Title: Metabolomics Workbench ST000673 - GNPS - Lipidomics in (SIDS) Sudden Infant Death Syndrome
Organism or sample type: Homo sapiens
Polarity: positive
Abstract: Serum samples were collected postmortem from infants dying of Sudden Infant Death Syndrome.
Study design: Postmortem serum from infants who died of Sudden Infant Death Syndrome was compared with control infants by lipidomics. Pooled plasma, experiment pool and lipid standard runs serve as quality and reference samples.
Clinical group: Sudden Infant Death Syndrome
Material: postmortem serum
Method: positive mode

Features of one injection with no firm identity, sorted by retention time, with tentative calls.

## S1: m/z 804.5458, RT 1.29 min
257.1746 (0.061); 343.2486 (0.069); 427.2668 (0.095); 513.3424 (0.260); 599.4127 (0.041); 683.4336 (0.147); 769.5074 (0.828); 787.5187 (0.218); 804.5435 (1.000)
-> Neutral losses: NH3 to 787.5187, H2O + NH3 to 769.5074.

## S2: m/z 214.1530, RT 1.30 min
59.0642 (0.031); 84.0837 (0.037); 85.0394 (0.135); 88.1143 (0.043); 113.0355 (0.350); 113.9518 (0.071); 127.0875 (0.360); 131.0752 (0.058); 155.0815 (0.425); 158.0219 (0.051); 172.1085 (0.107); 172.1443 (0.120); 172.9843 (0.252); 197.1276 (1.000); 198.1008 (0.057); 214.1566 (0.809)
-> Best ion formula, uncertain: C10H20N3O2+. Confidence 0.74.
Fragment ions: 214.1566 C10H20N3O2+ (precursor) | 197.1276 C10H17N2O2+ (loss of NH3) | 172.1443 C8H18N3O+ (loss of C2H2O) | 172.1085 C7H14N3O2+ (loss of C3H6) | 155.0815 C7H11N2O2+ (loss of C3H9N) | 127.0875 C6H11N2O+ (loss of C4H9NO) | 113.0355 C4H5N2O2+ | 85.0394 C3H5N2O+

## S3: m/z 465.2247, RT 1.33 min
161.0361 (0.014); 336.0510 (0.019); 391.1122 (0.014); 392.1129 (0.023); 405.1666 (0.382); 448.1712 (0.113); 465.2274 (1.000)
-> Best ion formula, uncertain: C26H34NaO6+. This ion alone may not settle the call. Confidence 0.73.
Fragment ions: 465.2274 C26H34NaO6+ (precursor) | 405.1666 C23H26NaO5+ (loss of C3H8O)

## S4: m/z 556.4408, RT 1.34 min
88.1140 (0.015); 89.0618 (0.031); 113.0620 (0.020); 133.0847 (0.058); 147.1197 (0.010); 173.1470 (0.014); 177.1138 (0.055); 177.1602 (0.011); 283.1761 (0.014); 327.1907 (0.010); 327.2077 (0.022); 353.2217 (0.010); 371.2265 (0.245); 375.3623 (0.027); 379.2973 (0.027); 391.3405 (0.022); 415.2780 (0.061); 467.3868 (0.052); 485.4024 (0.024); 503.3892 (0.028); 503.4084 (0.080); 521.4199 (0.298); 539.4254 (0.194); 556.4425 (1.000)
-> Best ion formula, uncertain: C28H62NO9+. This spectrum alone may not be enough to confirm it.

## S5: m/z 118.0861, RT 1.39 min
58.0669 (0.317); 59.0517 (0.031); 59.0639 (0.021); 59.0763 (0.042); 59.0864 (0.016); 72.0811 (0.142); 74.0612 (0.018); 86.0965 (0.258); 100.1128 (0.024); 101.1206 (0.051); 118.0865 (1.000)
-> Ion formula C5H12NO2+; adduct and structure open.

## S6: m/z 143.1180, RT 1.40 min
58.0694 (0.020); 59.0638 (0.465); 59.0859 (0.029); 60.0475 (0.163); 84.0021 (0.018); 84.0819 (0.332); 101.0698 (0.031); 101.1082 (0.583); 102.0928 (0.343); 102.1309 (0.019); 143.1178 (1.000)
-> Best ion formula, uncertain: C7H15N2O+. This ion alone may not settle the call.

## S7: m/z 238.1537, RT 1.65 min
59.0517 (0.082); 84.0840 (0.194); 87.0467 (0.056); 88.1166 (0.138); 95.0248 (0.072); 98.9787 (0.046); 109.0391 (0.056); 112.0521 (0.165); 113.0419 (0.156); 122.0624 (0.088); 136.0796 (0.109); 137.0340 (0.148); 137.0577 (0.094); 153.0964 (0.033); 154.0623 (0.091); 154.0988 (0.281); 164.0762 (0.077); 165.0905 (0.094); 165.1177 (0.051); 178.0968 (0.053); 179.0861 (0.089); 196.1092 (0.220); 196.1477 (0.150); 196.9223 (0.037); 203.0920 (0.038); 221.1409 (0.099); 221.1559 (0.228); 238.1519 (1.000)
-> Low-mass fragments fit 109.0391 C5H5N2O+.

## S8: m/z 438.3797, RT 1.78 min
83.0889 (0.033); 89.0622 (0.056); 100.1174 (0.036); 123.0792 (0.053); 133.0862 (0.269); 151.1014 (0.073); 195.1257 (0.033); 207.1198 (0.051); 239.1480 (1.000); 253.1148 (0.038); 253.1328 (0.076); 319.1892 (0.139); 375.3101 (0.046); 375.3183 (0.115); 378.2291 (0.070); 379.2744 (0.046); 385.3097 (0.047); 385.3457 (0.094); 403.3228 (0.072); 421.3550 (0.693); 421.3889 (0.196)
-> Neutral losses: NH3 to 421.3550. Low-mass fragments fit 133.0862 C6H13O3+. Possible markers: 133.0862 (polyethylene glycol unit).

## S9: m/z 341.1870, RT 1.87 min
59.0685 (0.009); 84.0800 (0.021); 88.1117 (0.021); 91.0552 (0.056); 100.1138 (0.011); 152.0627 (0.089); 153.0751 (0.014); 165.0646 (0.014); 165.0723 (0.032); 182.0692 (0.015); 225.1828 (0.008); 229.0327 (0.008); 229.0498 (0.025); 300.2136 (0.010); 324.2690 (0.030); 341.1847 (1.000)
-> Low-mass fragments fit 91.0552 C7H7+, 88.1117 C5H14N+, 84.0800 C5H10N+. Possible markers: 91.0552 (benzyl or tropylium), 84.0800 (lysine or pipecolate immonium).

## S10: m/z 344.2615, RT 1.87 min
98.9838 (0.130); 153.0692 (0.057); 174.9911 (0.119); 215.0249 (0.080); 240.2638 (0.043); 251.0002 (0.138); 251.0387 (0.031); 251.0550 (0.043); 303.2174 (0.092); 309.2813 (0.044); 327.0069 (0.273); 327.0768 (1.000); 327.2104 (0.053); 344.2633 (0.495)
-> Best ion formula, uncertain: C19H38NO2S+. Much of the strong signal is not assigned to this ion.

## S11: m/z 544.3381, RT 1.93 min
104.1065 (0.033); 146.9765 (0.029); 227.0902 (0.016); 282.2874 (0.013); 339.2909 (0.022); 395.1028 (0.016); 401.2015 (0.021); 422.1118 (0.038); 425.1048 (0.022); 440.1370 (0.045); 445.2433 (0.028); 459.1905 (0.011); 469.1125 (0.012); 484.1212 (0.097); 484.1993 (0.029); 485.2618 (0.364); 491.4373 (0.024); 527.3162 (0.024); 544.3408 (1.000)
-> Best ion formula, uncertain: C28H51NO7P+.

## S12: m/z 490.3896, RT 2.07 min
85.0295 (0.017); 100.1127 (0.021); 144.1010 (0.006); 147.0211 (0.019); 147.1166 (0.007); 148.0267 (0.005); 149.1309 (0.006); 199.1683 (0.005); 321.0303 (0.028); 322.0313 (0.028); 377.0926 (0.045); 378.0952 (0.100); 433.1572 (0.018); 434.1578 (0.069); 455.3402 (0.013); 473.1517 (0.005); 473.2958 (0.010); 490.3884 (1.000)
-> Low-mass fragments fit 147.1166 C11H15+, 100.1127 C6H14N+.

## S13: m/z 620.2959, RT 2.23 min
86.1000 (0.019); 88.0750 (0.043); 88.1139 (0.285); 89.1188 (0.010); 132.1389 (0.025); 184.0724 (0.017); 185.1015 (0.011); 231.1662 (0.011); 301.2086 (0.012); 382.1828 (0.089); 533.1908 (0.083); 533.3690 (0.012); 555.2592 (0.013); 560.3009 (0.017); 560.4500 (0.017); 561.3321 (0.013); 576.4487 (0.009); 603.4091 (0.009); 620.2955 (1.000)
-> Low-mass fragments fit 132.1389 C7H18NO+, 88.0750 C4H10NO+.

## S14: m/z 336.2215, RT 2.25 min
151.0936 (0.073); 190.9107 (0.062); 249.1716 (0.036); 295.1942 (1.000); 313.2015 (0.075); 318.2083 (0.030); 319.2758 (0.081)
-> Candidate ion formulas, none certain: C16H34NO4S+ 0.11.

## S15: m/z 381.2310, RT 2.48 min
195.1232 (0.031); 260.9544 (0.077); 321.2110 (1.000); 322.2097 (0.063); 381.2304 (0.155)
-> Neutral losses: C2H4O2 to 321.2110. Candidate ion formulas, none certain: C18H37O6S+ 0.25.

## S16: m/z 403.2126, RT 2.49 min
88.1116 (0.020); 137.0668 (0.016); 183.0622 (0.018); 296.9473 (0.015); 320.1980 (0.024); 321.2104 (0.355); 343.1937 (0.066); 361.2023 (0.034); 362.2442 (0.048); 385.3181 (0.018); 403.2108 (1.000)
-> Low-mass fragments fit 88.1116 C5H14N+. Candidate ion formulas, none certain: C24H27N4O2+ 0.18.

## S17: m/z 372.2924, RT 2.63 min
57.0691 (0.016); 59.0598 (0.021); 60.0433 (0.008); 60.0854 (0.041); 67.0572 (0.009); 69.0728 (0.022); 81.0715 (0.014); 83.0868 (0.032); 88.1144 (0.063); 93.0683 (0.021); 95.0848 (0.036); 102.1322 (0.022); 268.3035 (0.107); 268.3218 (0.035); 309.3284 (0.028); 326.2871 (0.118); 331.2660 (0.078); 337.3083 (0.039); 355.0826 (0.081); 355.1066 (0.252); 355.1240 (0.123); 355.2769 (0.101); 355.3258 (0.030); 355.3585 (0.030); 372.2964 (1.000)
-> Neutral losses: CH2O2 to 326.2871. Low-mass fragments fit 95.0848 C7H11+, 59.0598 C2H7N2+, 57.0691 C4H9+.

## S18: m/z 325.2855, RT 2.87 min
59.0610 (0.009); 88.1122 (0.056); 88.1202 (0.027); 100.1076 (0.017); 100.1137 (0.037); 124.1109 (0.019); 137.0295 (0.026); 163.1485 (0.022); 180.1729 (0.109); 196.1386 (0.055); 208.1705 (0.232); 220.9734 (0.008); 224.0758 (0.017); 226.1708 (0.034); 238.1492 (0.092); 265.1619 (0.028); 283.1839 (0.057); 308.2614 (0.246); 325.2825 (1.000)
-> Low-mass fragments fit 163.1485 C12H19+, 88.1122 C5H14N+.

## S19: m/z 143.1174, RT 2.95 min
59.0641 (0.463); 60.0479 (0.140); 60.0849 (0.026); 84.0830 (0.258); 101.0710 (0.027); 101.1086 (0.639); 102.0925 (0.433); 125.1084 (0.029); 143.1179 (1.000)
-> Best ion formula, uncertain: C7H15N2O+. This spectrum alone may not be enough to confirm it.
